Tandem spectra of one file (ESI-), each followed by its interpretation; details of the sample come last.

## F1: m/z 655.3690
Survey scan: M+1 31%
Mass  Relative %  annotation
235.2401  4
253.1286  13  C10H21O7-
277.3393  100
377.2339  88  C22H33O5-
395.3185  85  C24H43O4-
493.4903  5
567.3494  6
587.2761  8
609.1354  4
637.4106  27
-> Tentative composition C34H55O12-. It comes off at 86.1 min. Collision energy 35.

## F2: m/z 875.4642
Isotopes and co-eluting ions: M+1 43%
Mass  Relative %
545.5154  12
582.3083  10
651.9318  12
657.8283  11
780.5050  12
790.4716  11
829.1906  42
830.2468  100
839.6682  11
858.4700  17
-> Tentative composition C43H71O18-. Much of the strong signal is not assigned to this ion. It comes off at 86.0 min. Collision energy 35.

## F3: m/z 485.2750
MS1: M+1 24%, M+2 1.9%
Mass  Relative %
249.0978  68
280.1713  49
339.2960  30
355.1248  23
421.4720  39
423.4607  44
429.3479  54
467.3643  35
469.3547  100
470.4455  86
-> Tentative composition C25H41O9-. Much of the strong signal is not assigned to this ion. It comes off at 86.1 min. Collision energy 35.

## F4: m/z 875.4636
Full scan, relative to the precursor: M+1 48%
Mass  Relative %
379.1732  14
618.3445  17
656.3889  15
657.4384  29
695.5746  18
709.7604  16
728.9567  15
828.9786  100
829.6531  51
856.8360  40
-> Tentative composition C43H71O18-. A better scan would help confirm this. Much of the strong signal is not assigned to this ion. It comes off at 86.2 min. Collision energy 35.

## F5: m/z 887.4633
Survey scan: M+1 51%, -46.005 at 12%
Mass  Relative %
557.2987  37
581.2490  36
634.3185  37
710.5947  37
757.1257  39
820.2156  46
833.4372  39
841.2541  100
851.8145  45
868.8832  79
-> Tentative composition C44H71O18-. Much of the strong signal is not assigned to this ion. It comes off at 85.9 min. Collision energy 35.

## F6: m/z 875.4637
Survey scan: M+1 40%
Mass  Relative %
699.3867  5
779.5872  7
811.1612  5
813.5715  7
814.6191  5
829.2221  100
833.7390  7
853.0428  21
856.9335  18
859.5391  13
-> Tentative composition C43H71O18-. A better scan would help confirm this. Much of the strong signal is not assigned to this ion. It comes off at 86.1 min. Collision energy 35.

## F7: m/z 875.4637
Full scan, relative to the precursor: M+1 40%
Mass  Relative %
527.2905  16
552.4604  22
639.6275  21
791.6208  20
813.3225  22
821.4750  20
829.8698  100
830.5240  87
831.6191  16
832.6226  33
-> Tentative composition C43H71O18-. A better scan would help confirm this. Much of the strong signal is not assigned to this ion. It comes off at 86.1 min. Collision energy 35.

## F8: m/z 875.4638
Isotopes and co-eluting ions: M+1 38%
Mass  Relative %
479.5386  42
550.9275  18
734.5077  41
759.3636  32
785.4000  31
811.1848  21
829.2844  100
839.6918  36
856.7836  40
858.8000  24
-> Tentative composition C43H71O18-. Much of the strong signal is not assigned to this ion. It comes off at 85.9 min. Collision energy 35.

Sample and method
Listed for the study as a whole: Petroselinum crispum, blank sample
Acquired on: LTQ-FT (Thermo Fisher Scientific)
Sample: cultivar: Paramount; treatment: cultivation shelf grown; organism: Petroselinum crispum
Data set: LC-MS analysis of parsley
